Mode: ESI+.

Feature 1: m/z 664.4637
• 87.041,2
• 89.055,7
• 121.063,1
• 133.083,7
• 147.077,2
• 165.089,2 <C10H13O2+>
• 177.111,4 <C8H17O4+>
• 209.118,1 <C12H17O3+>
• 221.135,1
• 233.190,8
• 234.193,2
• 277.215,8 <C18H29O2+>
• 278.218,2
• 321.242,1 <C20H33O3+>
• 535.308,1 <C26H47O11+ (C8H19N lost)>
• 647.438,14 <C34H63O11+ (NH3 lost)>
• 648.443,5
• 664.463,100 <C34H66NO11+ precursor>
Which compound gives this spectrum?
Tentatively Oxtoxynol-10, CC(C)(C)CC(C)(C)c1ccc(OCCOCCOCCOCCOCCOCCOCCOCCOCCOCCO)cc1 (C34H62O11, [M+NH4]+). Likely class: Benzene and substituted derivatives. Confidence 0.60. It comes off at 13.0 min.
Structure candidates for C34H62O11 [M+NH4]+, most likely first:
- Oxtoxynol-10, CC(C)(C)CC(C)(C)c1ccc(OCCOCCOCCOCCOCCOCCOCCOCCOCCOCCO)cc1 60%
- CCCCCCCCc1ccc(OCCOCCOCCOCCOCCOCCOCCOCCOCCOCCO)cc1 10%
- CCCCCC(C)(C)c1ccc(OCCOCCOCCOCCOCCOCCOCCOCCOCCOCCO)cc1 4%
- other 26%

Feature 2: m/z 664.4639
• 89.056,6
• 121.062,2
• 133.083,6
• 147.079,1 <C10H11O+>
• 165.090,2 <C10H13O2+>
• 177.110,4 <C8H17O4+>
• 191.105,1 <C12H15O2+>
• 221.139,1 <C10H21O5+>
• 233.189,7
• 234.192,1
• 277.216,7 <C18H29O2+>
• 278.220,2
• 535.314,1 <C26H47O11+ (C8H19N lost)>
• 647.438,12 <C34H63O11+ (NH3 lost)>
• 648.439,4
• 649.448,1
• 662.441,1
• 664.464,100 <C34H66NO11+ precursor>
Annotation?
Tentatively Oxtoxynol-10, CC(C)(C)CC(C)(C)c1ccc(OCCOCCOCCOCCOCCOCCOCCOCCOCCOCCO)cc1 (C34H62O11, [M+NH4]+). Likely class: Benzene and substituted derivatives. Confidence 0.61. It comes off at 13.0 min.
Structure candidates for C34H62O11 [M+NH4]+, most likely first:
- Oxtoxynol-10, CC(C)(C)CC(C)(C)c1ccc(OCCOCCOCCOCCOCCOCCOCCOCCOCCOCCO)cc1 61%
- CCCCCCCCc1ccc(OCCOCCOCCOCCOCCOCCOCCOCCOCCOCCO)cc1 10%
- CCCCCC(C)(C)c1ccc(OCCOCCOCCOCCOCCOCCOCCOCCOCCOCCO)cc1 4%
- other 25%

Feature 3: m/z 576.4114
• 87.041,2
• 89.056,11
• 121.061,5
• 133.083,13
• 147.078,3
• 165.090,5 <C10H13O2+>
• 177.111,5 <C8H17O4+>
• 209.117,3 <C12H17O3+>
• 233.190,12
• 234.193,3
• 277.216,17 <C18H29O2+>
• 278.219,3
• 321.241,2
• 447.257,3 <C22H39O9+ (C8H19N lost)>
• 559.385,27 <C30H55O9+ (NH3 lost)>
• 560.391,6
• 561.395,2
• 576.412,100 <C30H58NO9+ precursor>
What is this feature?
[M+NH4]+ of C30H54O9, probably Anapoe-X-114, CC(C)(C)CC(C)(C)c1ccc(OCCOCCOCCOCCOCCOCCOCCOCCO)cc1. Likely class: Benzene and substituted derivatives. Confidence 0.74. It comes off at 13.0 min.
Structure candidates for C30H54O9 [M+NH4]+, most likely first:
- Anapoe-X-114, CC(C)(C)CC(C)(C)c1ccc(OCCOCCOCCOCCOCCOCCOCCOCCO)cc1 74%
- CCCCCCCCc1ccc(OCCOCCOCCOCCOCCOCCOCCOCCO)cc1 4%
- other 22%

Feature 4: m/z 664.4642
• 87.039,1
• 89.055,5
• 121.061,2
• 133.083,6
• 147.077,2
• 165.091,1 <C10H13O2+>
• 177.112,3 <C8H17O4+>
• 221.133,1 <C17H17+>
• 233.190,6
• 234.194,1
• 277.216,7 <C18H29O2+>
• 278.222,1
• 321.246,1
• 535.309,1 <C26H47O11+ (C8H19N lost)>
• 647.436,15 <C34H63O11+ (NH3 lost)>
• 648.443,5
• 649.446,1
• 664.464,100 <C34H66NO11+ precursor>
What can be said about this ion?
Tentatively Oxtoxynol-10, CC(C)(C)CC(C)(C)c1ccc(OCCOCCOCCOCCOCCOCCOCCOCCOCCOCCO)cc1 (C34H62O11, [M+NH4]+). Likely class: Benzene and substituted derivatives. Confidence 0.60. It comes off at 13.0 min.
Structure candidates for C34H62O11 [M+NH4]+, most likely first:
- Oxtoxynol-10, CC(C)(C)CC(C)(C)c1ccc(OCCOCCOCCOCCOCCOCCOCCOCCOCCOCCO)cc1 60%
- CCCCCCCCc1ccc(OCCOCCOCCOCCOCCOCCOCCOCCOCCOCCO)cc1 10%
- CCCCCC(C)(C)c1ccc(OCCOCCOCCOCCOCCOCCOCCOCCOCCOCCO)cc1 4%
- other 26%

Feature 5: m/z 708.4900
• 89.056,13
• 121.062,6
• 133.083,18
• 147.080,4 <C10H11O+>
• 165.088,5
• 177.114,5
• 209.116,3 <C12H17O3+>
• 233.188,15
• 234.192,4
• 259.205,4 <C18H27O+>
• 277.216,16 <C18H29O2+>
• 278.216,4
• 287.145,2 <C14H23O6+>
• 303.233,2 <C20H31O2+>
• 321.247,3
• 691.465,9 <C36H67O12+ (NH3 lost)>
• 692.462,5
• 708.490,100 <C36H70NO12+ precursor>
Identity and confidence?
Composition C36H70NO12+; not identified further. Confidence 0.98. It comes off at 13.0 min.

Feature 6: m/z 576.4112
• 89.056,10
• 121.061,6
• 133.083,9
• 134.088,1
• 147.077,2
• 165.089,4
• 177.110,4 <C8H17O4+>
• 209.117,2 <C12H17O3+>
• 221.138,2 <C10H21O5+>
• 233.189,14
• 234.194,2
• 277.216,13 <C18H29O2+>
• 278.219,2
• 447.257,4 <C22H39O9+ (C8H19N lost)>
• 559.385,31 <C30H55O9+ (NH3 lost)>
• 560.389,6
• 561.389,1
• 576.411,100 <C30H58NO9+ precursor>
Annotation?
[M+NH4]+ of C30H54O9, probably Anapoe-X-114, CC(C)(C)CC(C)(C)c1ccc(OCCOCCOCCOCCOCCOCCOCCOCCO)cc1. Likely class: Benzene and substituted derivatives. Confidence 0.74. It comes off at 13.0 min.
Structure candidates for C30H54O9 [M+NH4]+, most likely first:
- Anapoe-X-114, CC(C)(C)CC(C)(C)c1ccc(OCCOCCOCCOCCOCCOCCOCCOCCO)cc1 74%
- CCCCCCCCc1ccc(OCCOCCOCCOCCOCCOCCOCCOCCO)cc1 4%
- other 22%

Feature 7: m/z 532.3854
• 89.055,6
• 121.061,5
• 133.082,7
• 147.077,2
• 165.089,4 <C10H13O2+>
• 177.111,3
• 209.118,2 <C12H17O3+>
• 233.190,8
• 234.192,2
• 277.215,9 <C18H29O2+>
• 278.220,2
• 321.242,2
• 403.232,8 <C20H35O8+ (C8H19N lost)>
• 404.237,2
• 515.359,44 <C28H51O8+ (NH3 lost)>
• 516.361,10
• 517.368,2
• 532.385,100 <C28H54NO8+ precursor>
Annotation?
[M+NH4]+ of C28H50O8, probably CC(C)(C)CC(C)(C)c1ccc(OCCOCCOCCOCCOCCOCCOCCO)cc1. Likely class: Benzene and substituted derivatives. Confidence 0.76. It comes off at 13.0 min.
Structure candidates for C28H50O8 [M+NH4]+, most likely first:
- CC(C)(C)CC(C)(C)c1ccc(OCCOCCOCCOCCOCCOCCOCCO)cc1 76%
- CCCCCC(C)(C)c1ccc(OCCOCCOCCOCCOCCOCCOCCO)cc1 4%
- other 20%

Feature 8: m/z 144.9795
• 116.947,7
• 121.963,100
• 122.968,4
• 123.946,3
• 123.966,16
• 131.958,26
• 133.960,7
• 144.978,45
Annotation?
Likely inorganic or metal-containing ion. A better scan would help confirm this. Confidence 0.74. It comes off at 13.1 min.

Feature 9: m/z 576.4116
• 89.055,13
• 121.061,7
• 133.083,15
• 147.081,2 <C10H11O+>
• 163.106,1
• 165.088,5
• 177.113,4 <C8H17O4+>
• 209.115,1 <C12H17O3+>
• 233.190,14
• 234.189,3
• 277.217,16 <C18H29O2+>
• 278.219,3
• 321.236,2
• 447.260,4 <C22H39O9+ (C8H19N lost)>
• 559.385,25 <C30H55O9+ (NH3 lost)>
• 560.388,6
• 561.394,2
• 576.412,100 <C30H58NO9+ precursor>
Annotation?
[M+NH4]+ of C30H54O9, probably Anapoe-X-114, CC(C)(C)CC(C)(C)c1ccc(OCCOCCOCCOCCOCCOCCOCCOCCO)cc1. Likely class: Benzene and substituted derivatives. Confidence 0.74. It comes off at 13.1 min.
Structure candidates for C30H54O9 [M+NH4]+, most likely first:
- Anapoe-X-114, CC(C)(C)CC(C)(C)c1ccc(OCCOCCOCCOCCOCCOCCOCCOCCO)cc1 74%
- CCCCCCCCc1ccc(OCCOCCOCCOCCOCCOCCOCCOCCO)cc1 4%
- other 22%

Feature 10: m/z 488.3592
• 89.055,15
• 121.063,21
• 133.083,26
• 147.077,7
• 165.089,13 <C10H13O2+>
• 177.110,7
• 209.115,8 <C12H17O3+>
• 233.190,15
• 234.193,4
• 277.218,13
• 278.224,5
• 321.252,3
• 359.207,24 <C18H31O7+ (C8H19N lost)>
• 360.199,3
• 471.331,100 <C26H47O7+ (NH3 lost)>
• 472.335,16
• 473.337,4
• 488.358,92 <C26H50NO7+ precursor>
Best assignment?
[M+NH4]+ of C26H46O7, probably CC(C)(C)CC(C)(C)c1ccc(OCCOCCOCCOCCOCCOCCO)cc1. Likely class: Benzene and substituted derivatives. A better scan would help confirm this. Confidence 0.73. It comes off at 13.1 min.
Structure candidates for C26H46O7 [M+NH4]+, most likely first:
- CC(C)(C)CC(C)(C)c1ccc(OCCOCCOCCOCCOCCOCCO)cc1 73%
- other 27%

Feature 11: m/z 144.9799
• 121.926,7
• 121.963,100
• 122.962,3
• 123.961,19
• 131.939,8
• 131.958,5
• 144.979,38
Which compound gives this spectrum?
Likely inorganic or metal-containing ion. A better scan would help confirm this. Confidence 0.72. It comes off at 13.1 min.

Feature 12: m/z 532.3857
• 89.055,6
• 121.062,4
• 133.083,8
• 147.078,2
• 165.089,4 <C10H13O2+>
• 177.111,4
• 209.118,3 <C12H17O3+>
• 233.189,6
• 234.194,1
• 277.216,8 <C18H29O2+>
• 278.218,2
• 321.242,2
• 403.234,7 <C20H35O8+ (C8H19N lost)>
• 404.232,1
• 515.359,47 <C28H51O8+ (NH3 lost)>
• 516.363,12
• 517.367,1
• 532.385,100 <C28H54NO8+ precursor>
Which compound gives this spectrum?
[M+NH4]+ of C28H50O8, probably CC(C)(C)CC(C)(C)c1ccc(OCCOCCOCCOCCOCCOCCOCCO)cc1. Likely class: Benzene and substituted derivatives. Confidence 0.76. It comes off at 13.1 min.
Structure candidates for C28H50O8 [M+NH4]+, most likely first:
- CC(C)(C)CC(C)(C)c1ccc(OCCOCCOCCOCCOCCOCCOCCO)cc1 76%
- CCCCCC(C)(C)c1ccc(OCCOCCOCCOCCOCCOCCOCCO)cc1 4%
- other 20%

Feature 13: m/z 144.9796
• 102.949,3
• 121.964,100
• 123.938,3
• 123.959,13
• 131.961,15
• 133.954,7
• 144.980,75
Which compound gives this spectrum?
Likely inorganic or metal-containing ion. A better scan would help confirm this. Confidence 0.71. It comes off at 13.1 min.

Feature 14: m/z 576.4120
• 87.041,2
• 89.056,13
• 121.061,5
• 133.083,14
• 147.079,3 <C10H11O+>
• 149.094,2 <C10H13O+>
• 165.089,6 <C10H13O2+>
• 177.110,4 <C8H17O4+>
• 209.115,3 <C12H17O3+>
• 221.133,1 <C17H17+>
• 233.190,13
• 234.193,3
• 277.215,17 <C18H29O2+>
• 278.221,3
• 447.259,5 <C22H39O9+ (C8H19N lost)>
• 559.385,28 <C30H55O9+ (NH3 lost)>
• 560.391,5
• 576.412,100 <C30H58NO9+ precursor>
What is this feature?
[M+NH4]+ of C30H54O9, probably Anapoe-X-114, CC(C)(C)CC(C)(C)c1ccc(OCCOCCOCCOCCOCCOCCOCCOCCO)cc1. Likely class: Benzene and substituted derivatives. Confidence 0.74. It comes off at 13.1 min.
Structure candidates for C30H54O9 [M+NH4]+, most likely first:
- Anapoe-X-114, CC(C)(C)CC(C)(C)c1ccc(OCCOCCOCCOCCOCCOCCOCCOCCO)cc1 74%
- CCCCCCCCc1ccc(OCCOCCOCCOCCOCCOCCOCCOCCO)cc1 4%
- other 22%

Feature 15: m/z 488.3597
• 87.040,3
• 89.055,25
• 121.063,20
• 133.083,22
• 147.076,7
• 165.090,16 <C10H13O2+>
• 177.111,11
• 209.116,5 <C12H17O3+>
• 233.191,25
• 234.197,4
• 277.217,26
• 278.216,4
• 321.244,4
• 359.206,30 <C18H31O7+ (C8H19N lost)>
• 360.215,3
• 471.334,97 <C26H47O7+ (NH3 lost)>
• 472.337,15
• 488.360,100
Best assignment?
[M+NH4]+ of C26H46O7, probably CC(C)(C)CC(C)(C)c1ccc(OCCOCCOCCOCCOCCOCCO)cc1. Likely class: Benzene and substituted derivatives. Confidence 0.75. It comes off at 13.1 min.
Structure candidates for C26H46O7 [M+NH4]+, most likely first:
- CC(C)(C)CC(C)(C)c1ccc(OCCOCCOCCOCCOCCOCCO)cc1 75%
- other 25%

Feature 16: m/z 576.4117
• 87.040,1
• 89.056,14
• 121.062,9
• 133.083,12
• 147.079,4 <C10H11O+>
• 165.089,6 <C10H13O2+>
• 177.111,3 <C8H17O4+>
• 209.116,2 <C12H17O3+>
• 221.137,3 <C10H21O5+>
• 233.190,12
• 234.194,2
• 277.217,16 <C18H29O2+>
• 278.219,3
• 321.246,1
• 447.259,4 <C22H39O9+ (C8H19N lost)>
• 559.385,28 <C30H55O9+ (NH3 lost)>
• 560.391,6
• 576.412,100 <C30H58NO9+ precursor>
Which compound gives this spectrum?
[M+NH4]+ of C30H54O9, probably Anapoe-X-114, CC(C)(C)CC(C)(C)c1ccc(OCCOCCOCCOCCOCCOCCOCCOCCO)cc1. Likely class: Benzene and substituted derivatives. Confidence 0.74. It comes off at 13.1 min.
Structure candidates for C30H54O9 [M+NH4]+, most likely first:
- Anapoe-X-114, CC(C)(C)CC(C)(C)c1ccc(OCCOCCOCCOCCOCCOCCOCCOCCO)cc1 74%
- CCCCCCCCc1ccc(OCCOCCOCCOCCOCCOCCOCCOCCO)cc1 4%
- other 22%

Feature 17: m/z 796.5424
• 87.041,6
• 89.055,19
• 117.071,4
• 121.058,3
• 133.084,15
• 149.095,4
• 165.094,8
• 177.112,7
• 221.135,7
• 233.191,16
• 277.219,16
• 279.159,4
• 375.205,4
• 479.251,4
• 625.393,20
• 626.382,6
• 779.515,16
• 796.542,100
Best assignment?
Composition C40H78NO14+; not identified further. A better scan would help confirm this. It comes off at 13.1 min.

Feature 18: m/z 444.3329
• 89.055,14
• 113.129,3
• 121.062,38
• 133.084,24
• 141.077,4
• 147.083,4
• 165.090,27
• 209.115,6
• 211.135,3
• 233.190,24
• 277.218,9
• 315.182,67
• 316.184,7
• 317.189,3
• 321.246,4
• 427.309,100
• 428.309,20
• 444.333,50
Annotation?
Composition C24H46NO6+; not identified further. A better scan would help confirm this. It comes off at 13.2 min.

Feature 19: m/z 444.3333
• 89.055,12
• 91.046,3
• 121.060,11
• 133.084,18
• 147.081,3
• 165.090,15 <C10H13O2+>
• 177.124,3
• 209.113,8
• 221.135,3
• 233.189,11
• 277.218,10
• 315.146,4
• 315.182,60 <C16H27O6+ (C8H19N lost)>
• 316.185,5
• 427.304,100 <C24H43O6+ (NH3 lost)>
• 428.309,14
• 429.306,3
• 444.332,61 <C24H46NO6+ precursor>
Annotation?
[M+NH4]+ of C24H42O6; a weak lead is CC(C)(C)CC(C)(C)c1ccc(OCCOCCOCCOCCOCCO)cc1 or something close to it. Likely class: Benzene and substituted derivatives. Confidence 0.52. It comes off at 13.2 min.
Structure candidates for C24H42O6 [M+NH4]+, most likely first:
- CC(C)(C)CC(C)(C)c1ccc(OCCOCCOCCOCCOCCO)cc1 42%
- other 58%

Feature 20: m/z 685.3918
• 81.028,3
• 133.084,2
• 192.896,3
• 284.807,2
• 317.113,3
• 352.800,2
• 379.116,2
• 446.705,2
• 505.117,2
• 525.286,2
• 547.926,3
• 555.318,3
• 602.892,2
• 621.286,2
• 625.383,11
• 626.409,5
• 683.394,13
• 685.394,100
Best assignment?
Composition C34H62KO11+; not identified further. Another ion of the same compound would help confirm this. It comes off at 13.2 min.

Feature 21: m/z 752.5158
• 89.054,17
• 121.062,9
• 131.069,3 <C6H11O3+>
• 133.084,24
• 147.080,3 <C10H11O+>
• 149.092,3
• 165.089,8 <C10H13O2+>
• 177.112,5 <C8H17O4+>
• 211.131,3 <C12H19O3+>
• 233.191,32
• 247.213,3
• 277.215,26 <C18H29O2+>
• 331.171,3
• 581.366,10
• 582.370,5
• 735.482,11 <C38H71O13+ (NH3 lost)>
• 736.478,4 <C37H70NO13+ (CH4 lost)>
• 752.518,100 <C38H74NO13+ precursor>
Best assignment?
[M+NH4]+ of C38H70O13; a weak lead is CC(C)(C)CC(C)(C)c1ccc(OCCOCCOCCOCCOCCOCCOCCOCCOCCOCCOCCOCCO)cc1 or something close to it. Confidence 0.51. It comes off at 13.2 min.
Structure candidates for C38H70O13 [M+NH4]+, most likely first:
- CC(C)(C)CC(C)(C)c1ccc(OCCOCCOCCOCCOCCOCCOCCOCCOCCOCCOCCOCCO)cc1 24%
- CCCCCCCCc1ccc(OCCOCCOCCOCCOCCOCCOCCOCCOCCOCCOCCOCCO)cc1 8%
- other 68%

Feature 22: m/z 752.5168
• 87.041,6
• 89.056,12
• 121.062,6
• 133.083,22
• 147.079,6 <C10H11O+>
• 165.090,5 <C10H13O2+>
• 177.110,5 <C8H17O4+>
• 199.091,3
• 231.170,3
• 233.189,22
• 234.196,5
• 277.218,15 <C18H29O2+>
• 581.369,7
• 582.369,3
• 685.372,3
• 735.491,10 <C38H71O13+ (NH3 lost)>
• 737.500,3
• 752.516,100
Which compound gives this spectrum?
[M+NH4]+ of C38H70O13; a weak lead is CC(C)(C)CC(C)(C)c1ccc(OCCOCCOCCOCCOCCOCCOCCOCCOCCOCCOCCOCCO)cc1 or something close to it. Confidence 0.51. It comes off at 13.2 min.
Structure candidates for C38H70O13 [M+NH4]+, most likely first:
- CC(C)(C)CC(C)(C)c1ccc(OCCOCCOCCOCCOCCOCCOCCOCCOCCOCCOCCOCCO)cc1 45%
- CCCCCCCCc1ccc(OCCOCCOCCOCCOCCOCCOCCOCCOCCOCCOCCOCCO)cc1 12%
- other 43%

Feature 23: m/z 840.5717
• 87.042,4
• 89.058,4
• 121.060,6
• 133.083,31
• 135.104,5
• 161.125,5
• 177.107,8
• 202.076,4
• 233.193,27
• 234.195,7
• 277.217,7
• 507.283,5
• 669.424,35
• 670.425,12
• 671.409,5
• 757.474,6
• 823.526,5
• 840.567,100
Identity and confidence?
Composition C42H82NO15+; not identified further. A better scan would help confirm this. It comes off at 13.3 min.

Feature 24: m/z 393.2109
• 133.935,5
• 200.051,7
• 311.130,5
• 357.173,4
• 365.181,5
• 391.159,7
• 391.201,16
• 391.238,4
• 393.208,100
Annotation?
Composition C16H34NaO9+; not identified further. Another ion of the same compound would help confirm this. It comes off at 13.3 min.

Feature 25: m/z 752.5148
• 87.041,5
• 89.056,35
• 121.062,10
• 133.085,24
• 147.079,11 <C10H11O+>
• 177.112,10 <C8H17O4+>
• 217.165,3
• 233.188,31
• 234.191,5
• 255.155,4
• 259.203,4 <C18H27O+>
• 277.217,25 <C18H29O2+>
• 278.223,6
• 581.366,11
• 582.377,4 <C28H56NO11+ (C10H18O2 lost)>
• 735.491,12 <C38H71O13+ (NH3 lost)>
• 736.492,4
• 752.513,100 <C38H74NO13+ precursor>
What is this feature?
Composition C38H74NO13+; not identified further. Confidence 0.99. It comes off at 13.3 min.

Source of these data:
Organism or sample type: Citrus sinensis
Acquired on: maXis 4G
Sample: material: leaf; extract: ethanol (100%)
Project: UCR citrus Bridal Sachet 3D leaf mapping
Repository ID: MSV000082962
